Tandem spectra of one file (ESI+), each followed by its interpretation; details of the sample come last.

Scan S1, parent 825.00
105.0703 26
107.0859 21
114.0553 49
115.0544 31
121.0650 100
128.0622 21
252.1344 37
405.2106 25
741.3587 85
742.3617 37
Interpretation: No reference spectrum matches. Formula: undetermined. Low-mass fragments fit 121.0650 C8H9O+, 115.0544 C9H7+, 114.0553 C5H8NO2+, 107.0859 C8H11+, 105.0703 C8H9+. tR 9.6 min.

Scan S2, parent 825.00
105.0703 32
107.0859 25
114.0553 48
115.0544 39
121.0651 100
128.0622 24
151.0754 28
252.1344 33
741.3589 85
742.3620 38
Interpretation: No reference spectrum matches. Formula: undetermined. Low-mass fragments fit 121.0651 C8H9O+, 115.0544 C9H7+, 114.0553 C5H8NO2+, 107.0859 C8H11+, 105.0703 C8H9+. tR 9.6 min.

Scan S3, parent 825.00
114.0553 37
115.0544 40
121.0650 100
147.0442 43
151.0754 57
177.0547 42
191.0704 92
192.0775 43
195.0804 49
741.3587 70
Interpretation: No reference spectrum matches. Formula: undetermined. Low-mass fragments fit 121.0650 C8H9O+, 115.0544 C9H7+, 114.0553 C5H8NO2+. tR 9.6 min.

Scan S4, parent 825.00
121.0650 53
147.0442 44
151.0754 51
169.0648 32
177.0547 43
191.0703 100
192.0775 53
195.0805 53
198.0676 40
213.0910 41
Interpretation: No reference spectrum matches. Formula: undetermined. Low-mass fragments fit 121.0650 C8H9O+. tR 9.6 min.

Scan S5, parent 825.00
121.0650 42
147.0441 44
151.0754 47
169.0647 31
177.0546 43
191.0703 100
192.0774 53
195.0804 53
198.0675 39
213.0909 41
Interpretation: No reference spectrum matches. Formula: undetermined. Low-mass fragments fit 121.0650 C8H9O+. tR 9.6 min.

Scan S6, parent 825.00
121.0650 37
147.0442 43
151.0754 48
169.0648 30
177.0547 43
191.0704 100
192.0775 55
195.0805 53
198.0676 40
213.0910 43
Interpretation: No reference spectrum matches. Formula: undetermined. Low-mass fragments fit 121.0650 C8H9O+. tR 9.6 min.

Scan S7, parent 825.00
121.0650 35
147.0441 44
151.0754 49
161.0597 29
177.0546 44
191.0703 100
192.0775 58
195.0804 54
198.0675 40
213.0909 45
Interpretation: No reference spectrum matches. Formula: undetermined. Low-mass fragments fit 121.0650 C8H9O+. tR 9.6 min.

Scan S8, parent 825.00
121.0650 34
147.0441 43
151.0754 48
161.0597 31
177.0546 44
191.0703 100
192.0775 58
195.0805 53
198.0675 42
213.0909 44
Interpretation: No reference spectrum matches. Formula: undetermined. Low-mass fragments fit 121.0650 C8H9O+. tR 9.6 min.

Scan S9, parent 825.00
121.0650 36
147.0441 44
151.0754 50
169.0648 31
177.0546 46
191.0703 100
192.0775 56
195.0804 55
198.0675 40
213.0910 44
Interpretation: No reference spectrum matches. Formula: undetermined. Low-mass fragments fit 121.0650 C8H9O+. tR 9.6 min.

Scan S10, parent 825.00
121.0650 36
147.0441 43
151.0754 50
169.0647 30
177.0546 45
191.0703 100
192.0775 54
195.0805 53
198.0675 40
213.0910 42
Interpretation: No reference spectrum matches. Formula: undetermined. Low-mass fragments fit 121.0650 C8H9O+. tR 9.6 min.

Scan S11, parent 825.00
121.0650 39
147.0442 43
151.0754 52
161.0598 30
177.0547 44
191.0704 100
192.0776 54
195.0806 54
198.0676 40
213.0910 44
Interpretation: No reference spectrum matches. Formula: undetermined. Low-mass fragments fit 121.0650 C8H9O+. tR 9.6 min.

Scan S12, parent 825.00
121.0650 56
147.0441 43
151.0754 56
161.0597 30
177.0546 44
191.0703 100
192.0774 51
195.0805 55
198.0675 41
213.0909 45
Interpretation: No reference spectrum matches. Formula: undetermined. Low-mass fragments fit 121.0650 C8H9O+. tR 9.7 min.

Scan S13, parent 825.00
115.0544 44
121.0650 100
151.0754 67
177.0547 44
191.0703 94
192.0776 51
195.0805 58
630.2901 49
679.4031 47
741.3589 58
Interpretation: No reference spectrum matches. Formula: undetermined. Low-mass fragments fit 121.0650 C8H9O+, 115.0544 C9H7+. tR 9.7 min.

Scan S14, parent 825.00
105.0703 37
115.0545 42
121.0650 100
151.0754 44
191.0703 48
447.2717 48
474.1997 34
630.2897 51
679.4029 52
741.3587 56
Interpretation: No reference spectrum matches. Formula: undetermined. Low-mass fragments fit 121.0650 C8H9O+, 115.0545 C9H7+, 105.0703 C8H9+. tR 9.7 min.

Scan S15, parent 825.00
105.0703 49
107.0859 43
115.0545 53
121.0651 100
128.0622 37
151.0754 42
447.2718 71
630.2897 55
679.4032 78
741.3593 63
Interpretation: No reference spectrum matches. Formula: undetermined. Low-mass fragments fit 121.0651 C8H9O+, 115.0545 C9H7+, 107.0859 C8H11+, 105.0703 C8H9+. tR 9.7 min.

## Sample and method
Acquired on: Q Exactive HF
Preparation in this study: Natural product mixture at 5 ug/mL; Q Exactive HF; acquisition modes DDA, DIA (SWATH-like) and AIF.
Run details: method: all-ion fragmentation (AIF), Q Exactive HF; run type: standard; material: mixture of natural product standards; dose: 5 ug/mL
Dataset: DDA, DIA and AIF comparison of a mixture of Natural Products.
Tags: DDA MS/MS, DIA, AIF, Natural Products
